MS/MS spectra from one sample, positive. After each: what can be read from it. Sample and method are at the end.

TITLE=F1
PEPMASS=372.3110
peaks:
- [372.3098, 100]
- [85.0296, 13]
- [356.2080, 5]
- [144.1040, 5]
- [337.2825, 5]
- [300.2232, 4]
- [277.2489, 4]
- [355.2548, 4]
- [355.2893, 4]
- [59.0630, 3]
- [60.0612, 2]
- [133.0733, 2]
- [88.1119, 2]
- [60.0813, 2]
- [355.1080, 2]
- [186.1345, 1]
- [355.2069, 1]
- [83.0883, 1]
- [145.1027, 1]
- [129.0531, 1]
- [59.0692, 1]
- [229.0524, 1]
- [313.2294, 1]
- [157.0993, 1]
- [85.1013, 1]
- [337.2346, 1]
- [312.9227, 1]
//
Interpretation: Best ion formula, uncertain: C21H42NO4+. Eluted at 1.1 min.

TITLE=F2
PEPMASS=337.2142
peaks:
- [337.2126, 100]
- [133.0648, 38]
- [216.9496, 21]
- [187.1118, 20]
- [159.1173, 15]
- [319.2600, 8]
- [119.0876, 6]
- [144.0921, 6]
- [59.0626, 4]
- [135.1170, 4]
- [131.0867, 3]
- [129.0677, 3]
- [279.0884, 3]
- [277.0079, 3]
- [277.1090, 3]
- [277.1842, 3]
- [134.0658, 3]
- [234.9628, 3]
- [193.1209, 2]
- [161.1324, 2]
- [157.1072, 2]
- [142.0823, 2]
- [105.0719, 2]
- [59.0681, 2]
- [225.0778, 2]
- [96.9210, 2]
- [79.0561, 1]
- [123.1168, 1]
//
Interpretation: Best ion formula, uncertain: C18H34KO3+. Another ion of the same compound would help confirm this. Eluted at 1.1 min.

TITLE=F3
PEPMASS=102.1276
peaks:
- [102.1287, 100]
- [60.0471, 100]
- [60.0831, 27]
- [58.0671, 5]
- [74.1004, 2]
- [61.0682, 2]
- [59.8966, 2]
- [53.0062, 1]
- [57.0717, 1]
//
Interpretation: Best ion formula, uncertain: C6H16N+. Eluted at 1.0 min.

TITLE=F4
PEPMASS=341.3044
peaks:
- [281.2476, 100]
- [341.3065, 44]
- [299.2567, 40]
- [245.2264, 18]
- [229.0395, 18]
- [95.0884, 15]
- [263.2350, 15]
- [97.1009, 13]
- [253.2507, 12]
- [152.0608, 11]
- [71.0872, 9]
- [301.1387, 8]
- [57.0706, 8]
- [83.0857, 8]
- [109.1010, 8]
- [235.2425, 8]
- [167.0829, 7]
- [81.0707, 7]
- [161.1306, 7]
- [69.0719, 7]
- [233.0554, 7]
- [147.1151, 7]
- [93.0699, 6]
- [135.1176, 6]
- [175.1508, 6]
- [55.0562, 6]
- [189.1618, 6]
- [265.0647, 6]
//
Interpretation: C21H41O3+; most likely C21H40O3 as [M+H]+. No structure assigned. Confidence 0.73. Eluted at 1.0 min.
Peaks: m/z 57.0706 C4H9+; m/z 81.0707 C6H9+; m/z 83.0857 C6H11+; m/z 93.0699 C7H9+; m/z 97.1009 C7H13+; m/z 109.1010 C8H13+; m/z 135.1176 C10H15+; m/z 235.2425 C17H31+; m/z 245.2264 C18H29+; m/z 281.2476 C18H33O2+; m/z 299.2567 C18H35O3+; m/z 341.3065 precursor

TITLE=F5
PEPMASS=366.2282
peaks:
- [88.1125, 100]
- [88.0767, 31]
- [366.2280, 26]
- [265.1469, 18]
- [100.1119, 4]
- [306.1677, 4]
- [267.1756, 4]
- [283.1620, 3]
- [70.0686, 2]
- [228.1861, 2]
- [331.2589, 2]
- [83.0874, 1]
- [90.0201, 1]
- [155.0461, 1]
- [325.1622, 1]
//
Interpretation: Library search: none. Formula candidates: C20H32NO5+, score 0.61. If C20H32NO5+: fragment formulas: 88.1125 C5H14N+, 88.0767 C4H10NO+. Eluted at 1.1 min.

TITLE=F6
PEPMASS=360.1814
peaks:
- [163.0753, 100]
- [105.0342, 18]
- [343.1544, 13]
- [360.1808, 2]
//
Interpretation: Tentatively Di(propylene glycol) dibenzoate, CC(COCC(C)OC(=O)c1ccccc1)OC(=O)c1ccccc1 or a related isomer (C20H22O5, [M+NH4]+). Confidence 0.64. Eluted at 1.0 min.
Structure candidates for C20H22O5 [M+NH4]+, most likely first: Di(propylene glycol) dibenzoate, CC(COCC(C)OC(=O)c1ccccc1)OC(=O)c1ccccc1 0.29; 2-(2-benzoyloxypropoxy)propyl benzoate, CC(COC(=O)c1ccccc1)OCC(C)OC(=O)c1ccccc1 0.10; 2-(1-benzoyloxypropan-2-yloxy)propyl benzoate, CC(COC(=O)c1ccccc1)OC(C)COC(=O)c1ccccc1 0.08; 3-(3-benzoyloxypropoxy)propyl benzoate, O=C(OCCCOCCCOC(=O)c1ccccc1)c1ccccc1 0.07; not listed 0.46
Peaks: m/z 105.0342 C7H5O+; m/z 163.0753 C10H11O2+; m/z 343.1544 C20H23O5+; m/z 360.1808 precursor

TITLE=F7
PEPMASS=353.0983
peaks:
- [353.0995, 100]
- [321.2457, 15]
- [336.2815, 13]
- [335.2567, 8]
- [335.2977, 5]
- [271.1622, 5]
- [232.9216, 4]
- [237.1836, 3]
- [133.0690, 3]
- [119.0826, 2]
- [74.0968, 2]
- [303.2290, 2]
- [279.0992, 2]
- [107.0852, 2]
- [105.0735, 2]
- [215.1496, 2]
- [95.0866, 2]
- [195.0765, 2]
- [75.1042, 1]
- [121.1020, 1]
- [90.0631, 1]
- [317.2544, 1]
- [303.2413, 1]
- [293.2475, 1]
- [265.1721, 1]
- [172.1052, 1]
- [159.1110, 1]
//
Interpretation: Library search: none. No formula scored well. Neutral losses: C2H2O3 to 279.0992. Low-mass fragments fit 121.1020 C9H13+, 107.0852 C8H11+, 95.0866 C7H11+, 74.0968 C4H12N+. Eluted at 1.1 min.

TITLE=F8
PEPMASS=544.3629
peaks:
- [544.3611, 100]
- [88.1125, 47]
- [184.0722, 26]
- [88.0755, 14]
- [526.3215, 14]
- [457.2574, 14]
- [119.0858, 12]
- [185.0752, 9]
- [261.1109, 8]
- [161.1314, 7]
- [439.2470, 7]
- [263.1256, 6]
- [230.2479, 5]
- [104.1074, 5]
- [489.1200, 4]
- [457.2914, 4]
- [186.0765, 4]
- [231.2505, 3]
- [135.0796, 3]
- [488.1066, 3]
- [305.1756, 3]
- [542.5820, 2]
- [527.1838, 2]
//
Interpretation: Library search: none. No formula scored well. Low-mass fragments fit 119.0858 C9H11+, 104.1074 C5H14NO+, 88.1125 C5H14N+, 88.0755 C4H10NO+. Eluted at 1.0 min.

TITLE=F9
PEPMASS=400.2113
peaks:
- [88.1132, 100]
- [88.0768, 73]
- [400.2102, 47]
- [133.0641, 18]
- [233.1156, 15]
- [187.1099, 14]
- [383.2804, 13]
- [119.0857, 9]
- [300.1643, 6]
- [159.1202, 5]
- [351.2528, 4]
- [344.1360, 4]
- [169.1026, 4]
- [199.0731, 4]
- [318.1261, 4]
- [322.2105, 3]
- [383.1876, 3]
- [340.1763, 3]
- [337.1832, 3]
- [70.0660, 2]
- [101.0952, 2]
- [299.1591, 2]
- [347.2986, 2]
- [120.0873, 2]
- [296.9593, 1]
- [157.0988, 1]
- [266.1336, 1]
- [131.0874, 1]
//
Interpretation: Best ion formula, uncertain: C23H30NO5+. A better scan would help confirm this. Confidence 0.69. Eluted at 1.1 min.
Peaks: m/z 119.0857 C9H11+; m/z 133.0641 C9H9O+; m/z 400.2102 precursor

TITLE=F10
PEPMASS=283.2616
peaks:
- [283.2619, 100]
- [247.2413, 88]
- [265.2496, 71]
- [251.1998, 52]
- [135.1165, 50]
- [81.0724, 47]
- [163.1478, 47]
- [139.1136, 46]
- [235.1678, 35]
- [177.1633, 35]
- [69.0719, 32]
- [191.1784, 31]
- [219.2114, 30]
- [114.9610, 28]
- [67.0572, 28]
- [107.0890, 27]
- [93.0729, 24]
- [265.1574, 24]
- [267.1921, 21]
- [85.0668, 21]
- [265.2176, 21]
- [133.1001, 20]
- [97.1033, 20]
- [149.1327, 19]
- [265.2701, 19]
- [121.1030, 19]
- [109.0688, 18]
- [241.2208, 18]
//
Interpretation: Best ion formula, uncertain: C18H35O2+. Possibly formed in the source. Some main peaks are unassigned, so the spectrum may be mixed. Eluted at 1.0 min.

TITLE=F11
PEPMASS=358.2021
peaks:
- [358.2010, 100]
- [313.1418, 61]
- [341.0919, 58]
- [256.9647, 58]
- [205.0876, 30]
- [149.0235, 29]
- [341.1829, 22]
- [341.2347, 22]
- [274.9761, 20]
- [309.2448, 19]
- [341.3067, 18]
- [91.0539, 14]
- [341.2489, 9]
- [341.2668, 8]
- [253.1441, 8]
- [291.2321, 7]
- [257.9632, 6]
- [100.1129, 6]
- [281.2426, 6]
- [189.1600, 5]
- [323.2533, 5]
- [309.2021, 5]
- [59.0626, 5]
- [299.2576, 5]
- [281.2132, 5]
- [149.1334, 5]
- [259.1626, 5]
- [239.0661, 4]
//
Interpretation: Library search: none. No formula scored well. Low-mass fragments fit 149.1334 C11H17+, 100.1129 C6H14N+, 91.0539 C7H7+. Possible markers: 91.0539 (benzyl or tropylium). Eluted at 1.0 min.

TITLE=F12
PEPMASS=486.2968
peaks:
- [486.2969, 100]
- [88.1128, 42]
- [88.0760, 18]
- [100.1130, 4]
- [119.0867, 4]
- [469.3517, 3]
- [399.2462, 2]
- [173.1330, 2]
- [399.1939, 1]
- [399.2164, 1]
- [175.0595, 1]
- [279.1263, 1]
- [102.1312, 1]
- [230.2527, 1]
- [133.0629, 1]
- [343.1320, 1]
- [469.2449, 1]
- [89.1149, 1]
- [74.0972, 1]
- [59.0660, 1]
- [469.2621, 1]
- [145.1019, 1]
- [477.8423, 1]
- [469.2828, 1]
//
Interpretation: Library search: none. No formula scored well. Low-mass fragments fit 119.0867 C9H11+, 100.1130 C6H14N+, 88.1128 C5H14N+, 88.0760 C4H10NO+. Eluted at 1.0 min.

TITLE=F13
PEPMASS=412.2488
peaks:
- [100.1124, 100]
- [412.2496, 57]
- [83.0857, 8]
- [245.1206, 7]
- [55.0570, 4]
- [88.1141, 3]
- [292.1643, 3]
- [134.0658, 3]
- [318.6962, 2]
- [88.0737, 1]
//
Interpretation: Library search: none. No formula scored well. Low-mass fragments fit 100.1124 C6H14N+, 83.0857 C6H11+. Eluted at 1.1 min.

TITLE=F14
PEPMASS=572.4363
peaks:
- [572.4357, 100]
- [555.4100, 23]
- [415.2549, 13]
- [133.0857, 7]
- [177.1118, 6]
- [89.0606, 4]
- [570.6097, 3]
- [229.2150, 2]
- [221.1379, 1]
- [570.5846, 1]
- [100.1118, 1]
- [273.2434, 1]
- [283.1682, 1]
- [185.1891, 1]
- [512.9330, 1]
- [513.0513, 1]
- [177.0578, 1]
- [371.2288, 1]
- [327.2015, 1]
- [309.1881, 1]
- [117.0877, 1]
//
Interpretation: Tentatively CCCCCCCCCCOCCOCCOCCOCCOCCOCCOCCOCCOCCO or a related isomer (C28H58O10, [M+NH4]+). Class: Organooxygen compounds. Confidence 0.51. Eluted at 1.1 min.
Structure candidates for C28H58O10 [M+NH4]+, most likely first: CCCCCCCCCCOCCOCCOCCOCCOCCOCCOCCOCCOCCO 0.51; CC(C)CCCCCCCOCCOCCOCCOCCOCCOCCOCCOCCOCCO 0.06; not listed 0.43
Peaks: m/z 89.0606 C4H9O2+; m/z 133.0857 C6H13O3+; m/z 177.1118 C8H17O4+; m/z 185.1891 C12H25O+; m/z 221.1379 C10H21O5+; m/z 229.2150 C14H29O2+; m/z 273.2434 C16H33O3+; m/z 283.1682 C19H23O2+; m/z 415.2549 C18H39O10+; m/z 555.4100 C28H59O10+; m/z 572.4357 precursor

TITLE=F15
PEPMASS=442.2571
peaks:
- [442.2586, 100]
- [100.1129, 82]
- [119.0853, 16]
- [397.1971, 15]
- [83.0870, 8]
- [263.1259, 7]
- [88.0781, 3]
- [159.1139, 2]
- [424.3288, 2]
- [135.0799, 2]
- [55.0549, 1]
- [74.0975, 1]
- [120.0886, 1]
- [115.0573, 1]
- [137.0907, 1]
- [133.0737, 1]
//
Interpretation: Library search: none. No formula scored well. Low-mass fragments fit 119.0853 C9H11+, 100.1129 C6H14N+. Eluted at 1.0 min.

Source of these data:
Species: Ovis aries
Study design: Pregnant sheep were exposed to three doses of bisphenol A (BPA) during gestation, and plasma lipid profiles were compared with untreated controls. The aim is to test whether gestational BPA exposure alters circulating free fatty acids and causes dyslipidemia.
Material: plasma
Treatment: gestational BPA
Dose: medium
Dataset: Metabolomics Workbench ST000686 - GNPS - Lipodomics and Gestational bisphenol A (BPA) exposure
Keywords: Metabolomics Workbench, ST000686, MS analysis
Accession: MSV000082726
